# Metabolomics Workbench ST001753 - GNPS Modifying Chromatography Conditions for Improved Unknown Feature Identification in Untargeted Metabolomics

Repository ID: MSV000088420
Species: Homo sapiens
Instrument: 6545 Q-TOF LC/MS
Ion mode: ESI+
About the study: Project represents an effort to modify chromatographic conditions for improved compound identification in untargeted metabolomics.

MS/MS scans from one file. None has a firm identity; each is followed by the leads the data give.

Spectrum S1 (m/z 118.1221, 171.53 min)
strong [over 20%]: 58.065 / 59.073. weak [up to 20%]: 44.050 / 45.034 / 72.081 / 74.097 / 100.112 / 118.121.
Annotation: Likely N,N-Diethylethanolamine, CCN(CC)CCO (C6H15NO, [M+H]+). Likely class: Organonitrogen compounds. (p = 0.80).
Structure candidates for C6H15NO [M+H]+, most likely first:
80% N,N-Diethylethanolamine, CCN(CC)CCO
20% none of these
Peak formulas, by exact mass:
44.050: C2H6N+
45.034: C2H5O+
58.065: C3H8N+
72.081: C4H10N+
100.112: C6H14N+
118.121: C6H16NO+ precursor

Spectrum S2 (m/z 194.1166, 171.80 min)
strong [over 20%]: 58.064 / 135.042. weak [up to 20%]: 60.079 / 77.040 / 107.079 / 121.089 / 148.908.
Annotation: Likely formula C11H15NO2 ([M+H]+, ion C11H16NO2+). Some main peaks are unassigned, so the spectrum may be mixed.

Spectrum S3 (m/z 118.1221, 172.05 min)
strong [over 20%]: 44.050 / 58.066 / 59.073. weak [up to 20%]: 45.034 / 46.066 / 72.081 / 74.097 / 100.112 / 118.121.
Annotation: Likely N,N-Diethylethanolamine, CCN(CC)CCO (C6H15NO, [M+H]+). Likely class: Organonitrogen compounds. (p = 0.80).
Structure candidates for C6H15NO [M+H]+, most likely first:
80% N,N-Diethylethanolamine, CCN(CC)CCO
20% none of these
Peak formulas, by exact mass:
44.050: C2H6N+
45.034: C2H5O+
58.066: C3H8N+
72.081: C4H10N+
74.097: C4H12N+
118.121: C6H16NO+ precursor

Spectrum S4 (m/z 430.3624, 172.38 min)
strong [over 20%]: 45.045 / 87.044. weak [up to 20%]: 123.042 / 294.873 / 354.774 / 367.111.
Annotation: Candidate ion formulas, none certain: C23H48N3O4+ (66% of fragment height). Low-mass fragments fit 87.044 C4H7O2+.

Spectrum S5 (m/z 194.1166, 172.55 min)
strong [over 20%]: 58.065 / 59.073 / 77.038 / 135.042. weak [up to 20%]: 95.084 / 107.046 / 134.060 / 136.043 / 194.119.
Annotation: The ion is C11H16NO2+. Some main peaks are unassigned, so the spectrum may be mixed.

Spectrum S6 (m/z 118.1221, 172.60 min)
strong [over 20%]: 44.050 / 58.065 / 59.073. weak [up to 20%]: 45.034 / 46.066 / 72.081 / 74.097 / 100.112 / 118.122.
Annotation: Likely N,N-Diethylethanolamine, CCN(CC)CCO (C6H15NO, [M+H]+). Likely class: Organonitrogen compounds. (p = 0.80).
Structure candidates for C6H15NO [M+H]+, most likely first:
80% N,N-Diethylethanolamine, CCN(CC)CCO
20% none of these
Peak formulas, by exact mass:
44.050: C2H6N+
45.034: C2H5O+
46.066: C2H8N+
58.065: C3H8N+
72.081: C4H10N+
100.112: C6H14N+
118.122: C6H16NO+ precursor

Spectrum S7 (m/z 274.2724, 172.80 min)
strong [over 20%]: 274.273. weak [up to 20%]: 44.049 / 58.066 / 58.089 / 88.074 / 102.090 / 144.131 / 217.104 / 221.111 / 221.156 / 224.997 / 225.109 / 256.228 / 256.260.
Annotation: Ion formula probably C16H36NO2+.

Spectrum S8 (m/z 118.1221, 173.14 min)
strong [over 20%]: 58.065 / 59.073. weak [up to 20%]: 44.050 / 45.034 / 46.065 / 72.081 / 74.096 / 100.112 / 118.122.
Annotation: Likely N,N-Diethylethanolamine, CCN(CC)CCO (C6H15NO, [M+H]+). Likely class: Organonitrogen compounds. (p = 0.80).
Structure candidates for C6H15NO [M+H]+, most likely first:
80% N,N-Diethylethanolamine, CCN(CC)CCO
20% none of these
Peak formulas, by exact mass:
44.050: C2H6N+
45.034: C2H5O+
46.065: C2H8N+
58.065: C3H8N+
72.081: C4H10N+
74.096: C4H12N+
100.112: C6H14N+
118.122: C6H16NO+ precursor

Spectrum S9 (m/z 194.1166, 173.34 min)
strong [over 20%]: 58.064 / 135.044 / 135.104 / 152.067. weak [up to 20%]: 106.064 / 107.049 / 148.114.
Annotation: [M]+ of C11H16NO2; best candidate, uncertain: (4-carboxyphenyl)methyl-trimethylazanium, C[N+](C)(C)Cc1ccc(C(=O)O)cc1. (p = 0.55).
Structure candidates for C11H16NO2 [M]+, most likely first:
55% (4-carboxyphenyl)methyl-trimethylazanium, C[N+](C)(C)Cc1ccc(C(=O)O)cc1
6% (3-carboxyphenyl)methyl-trimethylazanium, C[N+](C)(C)Cc1cccc(C(=O)O)c1
39% none of these
Peak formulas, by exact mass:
58.064: C3H8N+
106.064: C7H8N+
107.049: C7H7O+
135.044: C8H7O2+

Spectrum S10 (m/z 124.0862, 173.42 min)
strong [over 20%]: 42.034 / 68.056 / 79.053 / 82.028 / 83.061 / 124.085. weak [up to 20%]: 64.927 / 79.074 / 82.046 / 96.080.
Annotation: Low-mass fragments fit 83.061 C4H7N2+, 42.034 C2H4N+.

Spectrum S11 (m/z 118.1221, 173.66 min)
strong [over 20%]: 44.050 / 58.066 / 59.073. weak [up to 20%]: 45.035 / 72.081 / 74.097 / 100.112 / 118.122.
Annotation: Likely N,N-Diethylethanolamine, CCN(CC)CCO (C6H15NO, [M+H]+). Likely class: Organonitrogen compounds. (p = 0.80).
Structure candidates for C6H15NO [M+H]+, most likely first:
80% N,N-Diethylethanolamine, CCN(CC)CCO
20% none of these
Peak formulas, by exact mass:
44.050: C2H6N+
45.035: C2H5O+
58.066: C3H8N+
72.081: C4H10N+
74.097: C4H12N+
100.112: C6H14N+
118.122: C6H16NO+ precursor

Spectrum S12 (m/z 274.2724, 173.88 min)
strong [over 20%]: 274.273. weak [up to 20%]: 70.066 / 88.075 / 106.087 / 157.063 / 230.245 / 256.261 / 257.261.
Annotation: The ion is C16H36NO2+. (p = 1.00).
Peak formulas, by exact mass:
256.261: C16H34NO+
274.273: C16H36NO2+ precursor

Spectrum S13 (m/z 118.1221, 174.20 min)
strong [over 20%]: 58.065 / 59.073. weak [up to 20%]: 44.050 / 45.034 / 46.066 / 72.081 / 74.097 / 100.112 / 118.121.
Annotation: Likely N,N-Diethylethanolamine, CCN(CC)CCO (C6H15NO, [M+H]+). Likely class: Organonitrogen compounds. (p = 0.80).
Structure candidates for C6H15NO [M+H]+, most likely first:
80% N,N-Diethylethanolamine, CCN(CC)CCO
20% none of these
Peak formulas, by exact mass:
44.050: C2H6N+
45.034: C2H5O+
58.065: C3H8N+
72.081: C4H10N+
100.112: C6H14N+
118.121: C6H16NO+ precursor

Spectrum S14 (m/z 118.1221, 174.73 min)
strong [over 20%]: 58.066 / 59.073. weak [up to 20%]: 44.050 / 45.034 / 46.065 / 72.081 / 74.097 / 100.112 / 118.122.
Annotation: Likely N,N-Diethylethanolamine, CCN(CC)CCO (C6H15NO, [M+H]+). Likely class: Organonitrogen compounds. (p = 0.80).
Structure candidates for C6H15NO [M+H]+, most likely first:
80% N,N-Diethylethanolamine, CCN(CC)CCO
20% none of these
Peak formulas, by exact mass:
44.050: C2H6N+
45.034: C2H5O+
58.066: C3H8N+
72.081: C4H10N+
74.097: C4H12N+
100.112: C6H14N+
118.122: C6H16NO+ precursor

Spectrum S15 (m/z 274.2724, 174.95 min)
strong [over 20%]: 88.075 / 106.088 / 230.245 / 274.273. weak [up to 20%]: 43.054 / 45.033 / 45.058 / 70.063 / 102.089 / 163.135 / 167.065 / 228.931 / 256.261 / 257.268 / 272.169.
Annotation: The ion is C16H36NO2+.

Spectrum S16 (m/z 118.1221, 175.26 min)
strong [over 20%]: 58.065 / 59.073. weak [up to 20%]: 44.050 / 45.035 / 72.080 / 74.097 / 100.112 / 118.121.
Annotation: Likely N,N-Diethylethanolamine, CCN(CC)CCO (C6H15NO, [M+H]+). Likely class: Organonitrogen compounds. (p = 0.80).
Structure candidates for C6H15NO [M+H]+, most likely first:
80% N,N-Diethylethanolamine, CCN(CC)CCO
20% none of these
Peak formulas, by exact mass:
44.050: C2H6N+
45.035: C2H5O+
58.065: C3H8N+
72.080: C4H10N+
100.112: C6H14N+
118.121: C6H16NO+ precursor

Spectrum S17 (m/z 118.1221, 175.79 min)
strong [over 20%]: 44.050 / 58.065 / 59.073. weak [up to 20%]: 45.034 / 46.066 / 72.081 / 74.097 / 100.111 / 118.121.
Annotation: Likely N,N-Diethylethanolamine, CCN(CC)CCO (C6H15NO, [M+H]+). Likely class: Organonitrogen compounds. (p = 0.80).
Structure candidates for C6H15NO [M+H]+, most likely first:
80% N,N-Diethylethanolamine, CCN(CC)CCO
20% none of these
Peak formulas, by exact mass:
44.050: C2H6N+
45.034: C2H5O+
46.066: C2H8N+
58.065: C3H8N+
72.081: C4H10N+
74.097: C4H12N+
100.111: C6H14N+
118.121: C6H16NO+ precursor

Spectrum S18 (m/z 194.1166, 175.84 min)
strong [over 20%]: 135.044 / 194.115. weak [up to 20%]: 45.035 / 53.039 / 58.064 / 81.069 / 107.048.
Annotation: [M]+ of C11H16NO2; best candidate, uncertain: (4-carboxyphenyl)methyl-trimethylazanium, C[N+](C)(C)Cc1ccc(C(=O)O)cc1. (p = 0.55).
Structure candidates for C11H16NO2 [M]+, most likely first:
55% (4-carboxyphenyl)methyl-trimethylazanium, C[N+](C)(C)Cc1ccc(C(=O)O)cc1
6% (3-carboxyphenyl)methyl-trimethylazanium, C[N+](C)(C)Cc1cccc(C(=O)O)c1
39% none of these
Peak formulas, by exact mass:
53.039: C4H5+
58.064: C3H8N+
81.069: C6H9+
107.048: C7H7O+
135.044: C8H7O2+
194.115: C11H16NO2+ precursor

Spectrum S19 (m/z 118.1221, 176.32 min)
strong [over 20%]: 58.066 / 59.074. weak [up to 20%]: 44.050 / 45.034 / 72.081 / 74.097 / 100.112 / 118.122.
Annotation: Likely N,N-Diethylethanolamine, CCN(CC)CCO (C6H15NO, [M+H]+). Likely class: Organonitrogen compounds. (p = 0.80).
Structure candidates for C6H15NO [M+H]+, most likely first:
80% N,N-Diethylethanolamine, CCN(CC)CCO
20% none of these
Peak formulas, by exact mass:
44.050: C2H6N+
45.034: C2H5O+
58.066: C3H8N+
72.081: C4H10N+
100.112: C6H14N+
118.122: C6H16NO+ precursor
